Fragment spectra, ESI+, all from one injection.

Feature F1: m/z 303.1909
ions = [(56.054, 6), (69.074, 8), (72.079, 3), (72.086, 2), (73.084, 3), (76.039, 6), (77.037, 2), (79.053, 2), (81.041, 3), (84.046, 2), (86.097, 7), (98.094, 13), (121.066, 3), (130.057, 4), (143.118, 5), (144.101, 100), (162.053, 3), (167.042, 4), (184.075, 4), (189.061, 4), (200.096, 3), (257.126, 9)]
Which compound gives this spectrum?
Small ions: 86.097 C5H12N+, 76.039 C2H6NO2+. Eluted at 8.2 min.

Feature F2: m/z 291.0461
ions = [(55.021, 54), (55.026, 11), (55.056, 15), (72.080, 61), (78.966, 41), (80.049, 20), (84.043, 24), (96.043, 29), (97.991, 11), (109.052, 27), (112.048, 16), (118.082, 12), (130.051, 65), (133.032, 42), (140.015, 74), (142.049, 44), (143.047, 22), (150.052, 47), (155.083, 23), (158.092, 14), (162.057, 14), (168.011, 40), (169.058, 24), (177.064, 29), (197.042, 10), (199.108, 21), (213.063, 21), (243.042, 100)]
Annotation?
Mass differences fit CH4S to 243.042. Small ions: 130.051 C5H8NO3+, 80.049 C5H6N+, 72.080 C4H10N+. Eluted at 8.2 min.

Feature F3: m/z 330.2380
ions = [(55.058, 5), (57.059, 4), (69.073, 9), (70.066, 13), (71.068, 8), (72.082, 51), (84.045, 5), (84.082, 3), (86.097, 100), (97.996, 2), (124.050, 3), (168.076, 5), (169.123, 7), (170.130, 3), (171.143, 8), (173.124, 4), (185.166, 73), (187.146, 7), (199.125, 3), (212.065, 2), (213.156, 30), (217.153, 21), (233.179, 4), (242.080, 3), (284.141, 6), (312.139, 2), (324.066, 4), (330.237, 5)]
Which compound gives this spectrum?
Likely formula C16H31N3O4 ([M+H]+, ion C16H32N3O4+). Eluted at 8.2 min.
Annotated peaks: 330.237 = C16H32N3O4+ precursor | 217.153 = C10H21N2O3+ | 185.166 = C10H21N2O+ | 169.123 = C10H17O2+ | 168.076 = C7H10N3O2+ | 86.097 = C5H12N+ | 84.045 = C4H6NO+ | 72.082 = C4H10N+ | 70.066 = C4H8N+
Possible structures for C16H31N3O4 [M+H]+ (probability): Leu-Val-Val, CC(C)CC(N)C(=O)NC(C(=O)NC(C(=O)O)C(C)C)C(C)C 0.11 | Ile-Val-Val, CCC(C)C(N)C(=O)NC(C(=O)NC(C(=O)O)C(C)C)C(C)C 0.05 | Val-Ile-Val, CCC(C)C(NC(=O)C(N)C(C)C)C(=O)NC(C(=O)O)C(C)C 0.05 | Val-Leu-Val, CC(C)CC(NC(=O)C(N)C(C)C)C(=O)NC(C(=O)O)C(C)C 0.03 | none of these 0.76

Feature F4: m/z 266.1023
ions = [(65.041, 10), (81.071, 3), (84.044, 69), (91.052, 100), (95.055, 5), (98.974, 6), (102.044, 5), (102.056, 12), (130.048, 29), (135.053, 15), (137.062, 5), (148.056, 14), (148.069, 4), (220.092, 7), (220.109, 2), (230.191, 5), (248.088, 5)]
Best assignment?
Ion formula probably C13H16NO5+. A better scan would help confirm this. Some main peaks are unassigned, so the spectrum may be mixed. Eluted at 8.2 min.

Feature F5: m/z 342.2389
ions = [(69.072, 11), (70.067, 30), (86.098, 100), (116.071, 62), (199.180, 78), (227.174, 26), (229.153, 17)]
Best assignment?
Tentatively Ile-Ile-Pro, CCC(C)C(N)C(=O)NC(C(=O)N1CCCC1C(=O)O)C(C)CC or a related isomer (C17H31N3O4, [M+H]+). Eluted at 8.1 min.
Annotated peaks: 227.174 = C12H23N2O2+ | 199.180 = C11H23N2O+ | 116.071 = C5H10NO2+ | 86.098 = C5H12N+
Possible structures for C17H31N3O4 [M+H]+ (probability): Ile-Ile-Pro, CCC(C)C(N)C(=O)NC(C(=O)N1CCCC1C(=O)O)C(C)CC 0.13 | Ile-Leu-Pro, CCC(C)C(N)C(=O)NC(CC(C)C)C(=O)N1CCCC1C(=O)O 0.08 | Leu-Ile-Pro, CCC(C)C(NC(=O)C(N)CC(C)C)C(=O)N1CCCC1C(=O)O 0.05 | Leu-Leu-Pro, CC(C)CC(N)C(=O)NC(CC(C)C)C(=O)N1CCCC1C(=O)O 0.05 | none of these 0.69

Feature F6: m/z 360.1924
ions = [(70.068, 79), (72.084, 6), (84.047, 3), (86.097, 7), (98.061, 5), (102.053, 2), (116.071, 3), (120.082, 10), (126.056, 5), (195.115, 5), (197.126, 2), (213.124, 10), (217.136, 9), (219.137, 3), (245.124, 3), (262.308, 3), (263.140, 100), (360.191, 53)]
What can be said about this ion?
Small ions: 98.061 C5H8NO+, 86.097 C5H12N+. Eluted at 8.2 min.

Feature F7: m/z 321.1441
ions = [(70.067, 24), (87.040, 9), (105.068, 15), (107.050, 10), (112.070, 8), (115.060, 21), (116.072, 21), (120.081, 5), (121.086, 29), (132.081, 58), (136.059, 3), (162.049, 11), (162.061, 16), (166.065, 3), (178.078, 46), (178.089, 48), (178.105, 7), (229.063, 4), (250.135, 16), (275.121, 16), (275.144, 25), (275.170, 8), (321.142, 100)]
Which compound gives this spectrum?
Ion formula probably C16H21N2O5+. Eluted at 8.2 min.

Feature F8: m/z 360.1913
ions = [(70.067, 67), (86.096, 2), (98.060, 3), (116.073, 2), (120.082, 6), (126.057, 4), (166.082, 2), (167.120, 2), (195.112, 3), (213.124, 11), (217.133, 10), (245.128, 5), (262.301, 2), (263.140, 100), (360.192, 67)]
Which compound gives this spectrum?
Tentatively Pro-Pro-Phe, O=C(O)C(Cc1ccccc1)NC(=O)C1CCCN1C(=O)C1CCCN1 or a related isomer (C19H25N3O4, [M+H]+). Likely class: Polypeptides. Eluted at 8.2 min.
Annotated peaks: 360.192 = C19H26N3O4+ precursor | 263.140 = C14H19N2O3+ | 245.128 = C14H17N2O2+ | 217.133 = C13H17N2O+ | 213.124 = C10H17N2O3+
Possible structures for C19H25N3O4 [M+H]+ (probability): Pro-Pro-Phe, O=C(O)C(Cc1ccccc1)NC(=O)C1CCCN1C(=O)C1CCCN1 0.56 | Pro-Phe-Pro, O=C(NC(Cc1ccccc1)C(=O)N1CCCC1C(=O)O)C1CCCN1 0.04 | none of these 0.40

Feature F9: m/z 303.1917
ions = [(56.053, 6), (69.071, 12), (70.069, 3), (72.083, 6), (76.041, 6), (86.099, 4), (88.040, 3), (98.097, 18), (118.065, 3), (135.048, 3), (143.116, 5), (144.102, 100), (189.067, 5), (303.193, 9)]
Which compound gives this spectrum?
Small ions: 98.097 C6H12N+, 76.041 C2H6NO2+. Candidate ion formulas, none certain: C14H27N2O5+ (score 0.09, explains 47%). Eluted at 8.1 min.

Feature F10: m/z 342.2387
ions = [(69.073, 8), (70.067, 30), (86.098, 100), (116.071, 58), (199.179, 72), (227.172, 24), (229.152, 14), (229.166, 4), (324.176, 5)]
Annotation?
Small ions: 116.071 C5H10NO2+, 86.098 C5H12N+. Commonly read as 86.098 (leucine or isoleucine immonium), though other structures fit. Eluted at 8.2 min.

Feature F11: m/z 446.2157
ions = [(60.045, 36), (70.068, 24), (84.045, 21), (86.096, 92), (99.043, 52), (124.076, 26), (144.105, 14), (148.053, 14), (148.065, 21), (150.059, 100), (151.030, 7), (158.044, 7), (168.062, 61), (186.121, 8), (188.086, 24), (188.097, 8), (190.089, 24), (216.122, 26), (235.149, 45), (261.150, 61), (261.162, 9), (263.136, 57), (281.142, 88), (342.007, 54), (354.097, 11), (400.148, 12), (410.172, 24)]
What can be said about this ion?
Small ions: 86.096 C5H12N+, 84.045 C4H6NO+, 60.045 C2H6NO+. Commonly read as 86.096 (leucine or isoleucine immonium), 84.045 (glutamate or glutamine fragment), though other structures fit. Eluted at 8.1 min.

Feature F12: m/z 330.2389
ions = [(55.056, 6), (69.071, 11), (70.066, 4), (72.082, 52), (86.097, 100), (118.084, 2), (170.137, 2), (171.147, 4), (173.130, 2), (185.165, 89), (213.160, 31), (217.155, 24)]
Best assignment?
Tentatively Val-Val-Ile, CCC(C)C(NC(=O)C(NC(=O)C(N)C(C)C)C(C)C)C(=O)O or a related isomer (C16H31N3O4, [M+H]+). Eluted at 8.1 min.
Annotated peaks: 217.155 = C10H21N2O3+ | 213.160 = C11H21N2O2+ | 185.165 = C10H21N2O+ | 86.097 = C5H12N+ | 70.066 = C4H8N+ | 69.071 = C5H9+
Possible structures for C16H31N3O4 [M+H]+ (probability): Val-Val-Ile, CCC(C)C(NC(=O)C(NC(=O)C(N)C(C)C)C(C)C)C(=O)O 0.10 | Val-Ile-Val, CCC(C)C(NC(=O)C(N)C(C)C)C(=O)NC(C(=O)O)C(C)C 0.10 | none of these 0.80

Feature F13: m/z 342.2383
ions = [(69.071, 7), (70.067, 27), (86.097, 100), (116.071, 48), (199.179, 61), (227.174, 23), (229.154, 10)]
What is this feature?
Tentatively Ile-Ile-Pro, CCC(C)C(N)C(=O)NC(C(=O)N1CCCC1C(=O)O)C(C)CC or a related isomer (C17H31N3O4, [M+H]+). Eluted at 8.2 min.
Annotated peaks: 229.154 = C11H21N2O3+ | 227.174 = C12H23N2O2+ | 199.179 = C11H23N2O+ | 116.071 = C5H10NO2+ | 86.097 = C5H12N+ | 69.071 = C5H9+
Possible structures for C17H31N3O4 [M+H]+ (probability): Ile-Ile-Pro, CCC(C)C(N)C(=O)NC(C(=O)N1CCCC1C(=O)O)C(C)CC 0.13 | Ile-Leu-Pro, CCC(C)C(N)C(=O)NC(CC(C)C)C(=O)N1CCCC1C(=O)O 0.08 | Leu-Ile-Pro, CCC(C)C(NC(=O)C(N)CC(C)C)C(=O)N1CCCC1C(=O)O 0.05 | Leu-Leu-Pro, CC(C)CC(N)C(=O)NC(CC(C)C)C(=O)N1CCCC1C(=O)O 0.05 | none of these 0.69

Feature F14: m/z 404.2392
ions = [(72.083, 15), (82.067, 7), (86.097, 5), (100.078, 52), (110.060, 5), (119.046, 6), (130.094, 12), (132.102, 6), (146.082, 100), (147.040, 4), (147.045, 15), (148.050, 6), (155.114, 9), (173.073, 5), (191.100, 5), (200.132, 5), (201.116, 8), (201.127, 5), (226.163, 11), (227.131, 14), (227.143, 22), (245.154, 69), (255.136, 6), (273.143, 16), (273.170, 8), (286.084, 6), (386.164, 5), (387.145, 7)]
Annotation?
Small ions: 146.082 C6H12NO3+, 86.097 C5H12N+. Eluted at 8.1 min.

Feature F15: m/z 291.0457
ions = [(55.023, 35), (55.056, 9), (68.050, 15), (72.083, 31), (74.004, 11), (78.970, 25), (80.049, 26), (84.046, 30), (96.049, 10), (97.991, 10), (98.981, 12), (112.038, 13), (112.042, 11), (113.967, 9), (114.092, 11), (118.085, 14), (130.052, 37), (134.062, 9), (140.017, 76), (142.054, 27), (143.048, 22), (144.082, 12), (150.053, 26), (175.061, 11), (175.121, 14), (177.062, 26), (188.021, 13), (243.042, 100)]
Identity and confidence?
Ion formula probably C10H15N2O4S2+. Eluted at 8.2 min.
Annotated peaks: 243.042 = C9H11N2O4S+ | 188.021 = C7H10NOS2+ | 175.061 = C8H15S2+ | 144.082 = C10H10N+ | 143.048 = C10H7O+ | 140.017 = C6H6NOS+ | 134.062 = C5H12NOS+ | 114.092 = C6H12NO+ | 80.049 = C5H6N+ | 68.050 = C4H6N+

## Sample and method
Source given for the study: vinegar
MS platform: Agilent 5977B,  TripleTOF5600
Material: commercial vinegar
Data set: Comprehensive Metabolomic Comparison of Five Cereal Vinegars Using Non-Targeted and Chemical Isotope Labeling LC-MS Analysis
Tags: GC-MS, LC-MS
Accession: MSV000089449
